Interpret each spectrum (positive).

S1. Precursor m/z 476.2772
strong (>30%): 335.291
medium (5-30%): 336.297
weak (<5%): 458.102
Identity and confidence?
Best ion formula, uncertain: C23H43NO7P+. This scan alone may not settle the call. RT 37.8 min. Energy setting: 35.

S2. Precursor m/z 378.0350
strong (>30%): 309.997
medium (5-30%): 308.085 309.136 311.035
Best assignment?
Reads as inorganic or metal-containing ion. This scan alone may not settle the call. Confidence 0.78. RT 37.8 min. Energy setting: 35.

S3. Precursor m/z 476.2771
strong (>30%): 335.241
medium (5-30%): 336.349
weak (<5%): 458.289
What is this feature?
Best ion formula, uncertain: C23H43NO7P+. This scan alone may not settle the call. RT 37.8 min. Energy setting: 35.

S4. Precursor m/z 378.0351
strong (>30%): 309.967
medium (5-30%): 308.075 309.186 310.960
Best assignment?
Reads as inorganic or metal-containing ion. This scan alone may not settle the call. Confidence 0.78. RT 37.9 min. Energy setting: 35.

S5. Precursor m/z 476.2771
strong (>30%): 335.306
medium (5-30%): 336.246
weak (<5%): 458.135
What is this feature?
Best ion formula, uncertain: C23H43NO7P+. This scan alone may not settle the call. RT 37.9 min. Energy setting: 35.

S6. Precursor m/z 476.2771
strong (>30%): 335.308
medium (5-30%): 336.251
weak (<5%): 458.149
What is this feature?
Best ion formula, uncertain: C23H43NO7P+. This scan alone may not settle the call. Some main peaks are unassigned, so the spectrum may be mixed. RT 37.9 min. Energy setting: 35.

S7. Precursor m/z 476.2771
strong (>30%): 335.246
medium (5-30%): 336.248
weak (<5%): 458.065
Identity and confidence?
Best ion formula, uncertain: C23H43NO7P+. This scan alone may not settle the call. Confidence 0.70. RT 37.9 min. Energy setting: 35.

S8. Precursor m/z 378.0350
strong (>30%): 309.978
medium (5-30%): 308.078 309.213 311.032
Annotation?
Reads as inorganic or metal-containing ion. This scan alone may not settle the call. Confidence 0.78. RT 37.9 min. Energy setting: 35.

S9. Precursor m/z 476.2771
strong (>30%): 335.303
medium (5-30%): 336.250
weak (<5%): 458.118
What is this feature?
Best ion formula, uncertain: C23H43NO7P+. This scan alone may not settle the call. RT 37.9 min. Energy setting: 35.

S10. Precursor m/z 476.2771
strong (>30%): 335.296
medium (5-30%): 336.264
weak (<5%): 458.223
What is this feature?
Tentatively the lipid LPE 18:3 (C23H42NO7P, [M+H]+). This scan alone may not settle the call. Confidence 0.67. RT 37.9 min. Energy setting: 35.
Peak assignments: 336.264 C17H39NO3P+; 335.296 C22H39O2+

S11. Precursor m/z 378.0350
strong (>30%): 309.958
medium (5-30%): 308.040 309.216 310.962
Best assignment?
Reads as inorganic or metal-containing ion. This scan alone may not settle the call. Confidence 0.78. RT 37.9 min. Energy setting: 35.

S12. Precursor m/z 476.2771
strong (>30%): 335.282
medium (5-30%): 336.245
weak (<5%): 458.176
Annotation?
Tentatively the lipid LPE 18:3 (C23H42NO7P, [M+H]+). This scan alone may not settle the call. Confidence 0.67. RT 38.0 min. Energy setting: 35.

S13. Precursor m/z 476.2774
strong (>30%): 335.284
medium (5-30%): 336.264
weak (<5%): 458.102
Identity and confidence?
Tentatively the lipid LPE 18:3 (C23H42NO7P, [M+H]+). This scan alone may not settle the call. Confidence 0.67. RT 38.0 min. Energy setting: 35.
Peak assignments: 336.264 C17H39NO3P+

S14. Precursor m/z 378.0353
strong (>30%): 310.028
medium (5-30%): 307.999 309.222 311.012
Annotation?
Reads as inorganic or metal-containing ion. This scan alone may not settle the call. Confidence 0.78. RT 38.0 min. Energy setting: 35.

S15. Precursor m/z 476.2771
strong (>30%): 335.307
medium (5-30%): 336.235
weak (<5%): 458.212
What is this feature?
Best ion formula, uncertain: C23H43NO7P+. This scan alone may not settle the call. Some main peaks are unassigned, so the spectrum may be mixed. RT 38.0 min. Energy setting: 35.

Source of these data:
Listed for the study as a whole: Jatropha curcas, blank sample
Instrument: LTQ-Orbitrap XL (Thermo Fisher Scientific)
Sample: dev stage: stage 2; isolate: KDRI2022_SE15_JC0002; organism: Jatropha curcas; tissue: fruit
Project: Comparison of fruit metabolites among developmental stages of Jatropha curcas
